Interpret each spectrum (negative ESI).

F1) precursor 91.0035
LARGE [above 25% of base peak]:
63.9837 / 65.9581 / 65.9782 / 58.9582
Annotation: Likely inorganic or metal-containing ion. (p = 0.65). Retention time: 3.8 min. Collision energy 35.

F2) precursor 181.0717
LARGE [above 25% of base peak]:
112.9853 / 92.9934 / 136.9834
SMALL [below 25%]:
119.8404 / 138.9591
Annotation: Best ion formula, uncertain: C6H13O6-. Much of the strong signal is not assigned to this ion. The spectrum may be mixed. Retention time: 3.8 min. Collision energy 35.

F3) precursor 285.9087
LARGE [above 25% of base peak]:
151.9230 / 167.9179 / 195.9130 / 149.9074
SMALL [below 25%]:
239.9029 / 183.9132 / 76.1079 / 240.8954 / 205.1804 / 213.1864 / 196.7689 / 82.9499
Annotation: Likely inorganic or metal-containing ion. (p = 0.80). Retention time: 3.8 min. Collision energy 35.

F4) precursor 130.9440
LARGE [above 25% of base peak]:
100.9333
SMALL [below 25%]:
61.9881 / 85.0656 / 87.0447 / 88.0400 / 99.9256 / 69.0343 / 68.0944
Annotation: Likely inorganic or metal-containing ion. (p = 0.80) The spectrum may be mixed. Retention time: 3.8 min. Collision energy 35.

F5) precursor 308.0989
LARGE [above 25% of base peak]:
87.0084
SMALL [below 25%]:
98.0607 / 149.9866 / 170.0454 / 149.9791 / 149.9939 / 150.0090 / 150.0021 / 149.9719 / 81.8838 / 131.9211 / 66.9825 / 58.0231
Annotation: Fragment formulas: 170.0454 C7H8NO4-, 98.0607 C5H8NO-, 87.0084 C3H3O3-. Tentatively N-acetylneuraminate, CC(=O)NC1C(O)CC(O)(C(=O)O)OC1C(O)C(O)CO (C11H19NO9, [M-H]-). Class: Organooxygen compounds. (p = 0.67). Retention time: 3.8 min. Collision energy 35.
Structure candidates for C11H19NO9 [M-H]-, most likely first: N-acetylneuraminate, CC(=O)NC1C(O)CC(O)(C(=O)O)OC1C(O)C(O)CO 0.67; Aceneuramic acid, CC(=O)NC(C(O)CC(=O)C(=O)O)C(O)C(O)C(O)CO 0.06; none of these 0.27

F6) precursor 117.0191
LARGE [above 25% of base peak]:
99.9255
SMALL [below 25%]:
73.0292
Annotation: Best ion formula, uncertain: C4H5O4-. This scan alone may not settle the call. Much of the strong signal is not assigned to this ion. The spectrum may be mixed. Retention time: 3.8 min. Collision energy 35.

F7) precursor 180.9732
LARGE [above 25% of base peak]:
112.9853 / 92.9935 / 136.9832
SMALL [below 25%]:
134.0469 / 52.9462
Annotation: Likely Trifluoroacetic acid, O=C(O)C(F)(F)F (C2HF3O2, [M-H+HCOONa]-). This ion alone may not settle the call. (p = 0.71) The spectrum may be mixed. Retention time: 3.8 min. Collision energy 35.

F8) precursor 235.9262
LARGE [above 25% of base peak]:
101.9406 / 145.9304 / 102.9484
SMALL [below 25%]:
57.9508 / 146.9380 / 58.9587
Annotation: Likely inorganic or metal-containing ion. (p = 0.80). Retention time: 3.8 min. Collision energy 35.

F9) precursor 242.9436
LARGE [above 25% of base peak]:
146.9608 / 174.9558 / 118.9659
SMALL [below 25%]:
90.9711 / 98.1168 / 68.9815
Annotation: Likely inorganic or metal-containing ion. (p = 0.80). Retention time: 3.8 min. Collision energy 35.

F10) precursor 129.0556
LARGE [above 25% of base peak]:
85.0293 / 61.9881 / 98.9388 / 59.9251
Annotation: Best ion formula, uncertain: C6H9O3-. Much of the strong signal is not assigned to this ion. Retention time: 3.8 min. Collision energy 35.

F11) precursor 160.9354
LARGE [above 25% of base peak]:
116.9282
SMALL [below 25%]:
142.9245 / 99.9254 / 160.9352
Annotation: Likely inorganic or metal-containing ion. (p = 0.80). Retention time: 3.8 min. Collision energy 35.

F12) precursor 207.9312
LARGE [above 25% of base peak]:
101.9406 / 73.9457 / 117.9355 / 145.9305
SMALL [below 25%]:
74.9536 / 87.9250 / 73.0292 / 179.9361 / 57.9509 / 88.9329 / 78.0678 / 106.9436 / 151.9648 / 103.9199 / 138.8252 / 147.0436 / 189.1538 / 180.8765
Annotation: Likely inorganic or metal-containing ion. (p = 0.80). Retention time: 3.8 min. Collision energy 35.

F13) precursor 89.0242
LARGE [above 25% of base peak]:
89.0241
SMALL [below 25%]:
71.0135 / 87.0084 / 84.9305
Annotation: Best ion formula, uncertain: C3H5O3-. Retention time: 3.8 min. Collision energy 35.

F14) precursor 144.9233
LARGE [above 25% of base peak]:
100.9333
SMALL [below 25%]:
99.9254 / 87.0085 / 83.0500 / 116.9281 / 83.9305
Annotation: Likely inorganic or metal-containing ion. (p = 0.80). Retention time: 3.8 min. Collision energy 35.

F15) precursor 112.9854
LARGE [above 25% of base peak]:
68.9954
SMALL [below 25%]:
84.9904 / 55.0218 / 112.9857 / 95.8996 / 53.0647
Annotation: C2F3O2-; most likely C2HF3O2 as [M-H]-. No structure assigned. Class: Carboxylic acids and derivatives. This scan alone may not settle the call. (p = 0.91). Retention time: 3.8 min. Collision energy 35.
Structure candidates for C2HF3O2 [M-H]-, most likely first: Trifluoroacetic acid, O=C(O)C(F)(F)F 0.44; 2,2-difluoro-2-hydroxyacetyl fluoride, O=C(F)C(O)(F)F 0.16; difluoromethyl carbonofluoridate, O=C(F)OC(F)F 0.03; none of these 0.37

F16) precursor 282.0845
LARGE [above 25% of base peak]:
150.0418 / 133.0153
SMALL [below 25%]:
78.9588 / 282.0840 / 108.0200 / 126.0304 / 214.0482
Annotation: Fragments: 150.0418 C5H4N5O-, 126.0304 C4H4N3O2-, 108.0200 C4H2N3O-. Likely Guanosine, Nc1nc2c(ncn2C2OC(CO)C(O)C2O)c(=O)[nH]1 (C10H13N5O5, [M-H]-). Class: Purine nucleosides. (p = 0.81). Retention time: 3.8 min. Collision energy 35.
Structure candidates for C10H13N5O5 [M-H]-, most likely first: Guanosine, Nc1nc2c(ncn2C2OC(CO)C(O)C2O)c(=O)[nH]1 0.81; none of these 0.19

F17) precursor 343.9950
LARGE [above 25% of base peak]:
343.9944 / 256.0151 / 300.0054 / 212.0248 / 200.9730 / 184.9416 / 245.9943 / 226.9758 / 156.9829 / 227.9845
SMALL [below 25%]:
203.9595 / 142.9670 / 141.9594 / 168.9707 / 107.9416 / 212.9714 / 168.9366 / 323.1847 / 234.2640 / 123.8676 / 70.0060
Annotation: Likely inorganic or metal-containing ion. (p = 0.80). Retention time: 3.8 min. Collision energy 35.

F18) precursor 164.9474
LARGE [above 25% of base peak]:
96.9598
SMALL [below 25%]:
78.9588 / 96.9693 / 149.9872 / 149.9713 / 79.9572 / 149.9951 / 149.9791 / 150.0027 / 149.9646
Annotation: Likely inorganic or metal-containing ion. (p = 0.80) The spectrum may be mixed. Retention time: 3.8 min. Collision energy 35.

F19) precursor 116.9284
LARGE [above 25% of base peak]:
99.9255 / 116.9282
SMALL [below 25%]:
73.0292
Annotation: Likely inorganic or metal-containing ion. (p = 0.65). Retention time: 3.8 min. Collision energy 35.

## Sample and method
Organism or sample type: Homo sapiens
MS platform: Thermo Fusion Tribrid Orbitrap
Preparation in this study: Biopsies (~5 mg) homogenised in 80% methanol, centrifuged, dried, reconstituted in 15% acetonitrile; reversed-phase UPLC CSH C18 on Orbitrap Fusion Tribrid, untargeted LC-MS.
This injection: treatment: none (non-IBD control); material: colon biopsy; clinical group: non-IBD control; sample source: Biopsy; factor: Control
Data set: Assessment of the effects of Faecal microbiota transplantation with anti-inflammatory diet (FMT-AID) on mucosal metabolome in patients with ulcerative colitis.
